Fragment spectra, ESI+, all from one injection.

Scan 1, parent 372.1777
strong (>30%): 86.0952 [C5H12N+] 102.0545 [C4H8NO2+] 148.0598 [C5H10NO4+] 197.1300
medium (5-30%): 84.0431 [C4H6NO+] 110.0697 [C5H8N3+] 130.0507 [C5H8NO3+] 136.0746 [C8H10NO+] 195.1481 [C11H19N2O+] 225.1253 [C14H15N3+•]
Best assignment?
C16H26N3O7+; most likely C16H25N3O7 as [M+H]+. No structure assigned. Eluted at 125 s.
Possible structures (probability): CC(C)CC(NC(=O)C1CCC(=O)N1)C(=O)NC(CCC(=O)O)C(=O)O as [M+H]+ (in silico), p=15%; Glu-Leu-Glu, CC(C)CC(NC(=O)C(N)CCC(=O)O)C(=O)NC(CCC(=O)O)C(=O)O as [M+H-H2O]+, p=10%; other, p=75%

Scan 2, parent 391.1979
strong (>30%): 84.0798 [C5H10N+] 120.0806 169.0963 [C8H13N2O2+] 173.0915 [C7H13N2O3+] 217.1319 [C13H17N2O+] 244.1294 [C10H18N3O4+] 245.1129 [C10H17N2O5+] 320.1602 [C16H22N3O4+] 391.1986 [C19H27N4O5+ (precursor)]
medium (5-30%): 223.1082 [C11H15N2O3+]
Annotation?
Ion formula probably C19H27N4O5+. Eluted at 124 s.

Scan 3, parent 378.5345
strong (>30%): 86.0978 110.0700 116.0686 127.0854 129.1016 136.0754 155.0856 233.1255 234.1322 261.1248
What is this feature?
Small ions: 155.0856 C12H11+. Formula: undetermined. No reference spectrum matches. Eluted at 126 s.

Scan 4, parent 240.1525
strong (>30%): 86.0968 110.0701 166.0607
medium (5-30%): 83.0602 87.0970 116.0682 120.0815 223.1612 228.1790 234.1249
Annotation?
Small ions: 86.0968 C5H12N+, 83.0602 C4H7N2+. Formula: undetermined. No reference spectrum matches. Eluted at 125 s.

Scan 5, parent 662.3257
strong (>30%): 288.1914 306.1200 419.2057 660.3203 662.3245
medium (5-30%): 133.0602 [C4H9N2O3+] 244.1286 249.0979 278.1250 [C12H16N5O3+] 391.1479
Best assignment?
Ion formula probably C29H44N9O9+. Eluted at 124 s.

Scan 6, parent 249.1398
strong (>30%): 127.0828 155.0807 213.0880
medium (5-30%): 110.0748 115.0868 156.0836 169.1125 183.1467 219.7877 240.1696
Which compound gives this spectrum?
Small ions: 115.0868 C5H11N2O+. Formula: undetermined. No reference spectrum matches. Eluted at 123 s.

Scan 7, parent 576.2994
strong (>30%): 86.0958 [C5H12N+] 213.1243 [C10H17N2O3+] 288.1917 [C13H26N3O4+] 314.1719 331.1617 428.2138 576.2968 [C28H42N5O8+ (precursor)]
medium (5-30%): 120.0802 217.1264 245.1285 [C14H17N2O2+]
Which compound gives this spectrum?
C28H42N5O8+; most likely C28H41N5O8 as [M+H]+. No structure assigned. This scan alone may not settle the call. Eluted at 123 s.

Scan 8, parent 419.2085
strong (>30%): 86.0962 [C5H12N+] 136.0755 [C8H10NO+]
medium (5-30%): 106.0489 [C3H8NO3+] 137.0777 187.1062 [C8H15N2O3+] 227.1118 [C9H15N4O3+] 269.1138 [C15H15N3O2+•] 271.1602 287.1812 359.1670
Annotation?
Ion formula probably C24H27N4O3+. Eluted at 125 s.

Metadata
Organism listed for the study: Homo sapiens
Mass spectrometer: maXis
Medium: tryptic soy broth
Strain: Staphylococcus caprae C87
Extract: SPE, 100% methanol elution
Setting: aerobic
Method: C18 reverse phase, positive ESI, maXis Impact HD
Material: culture supernatant
Dataset: HMP cultures full set
Tags: bacteria, cultures, gut
MassIVE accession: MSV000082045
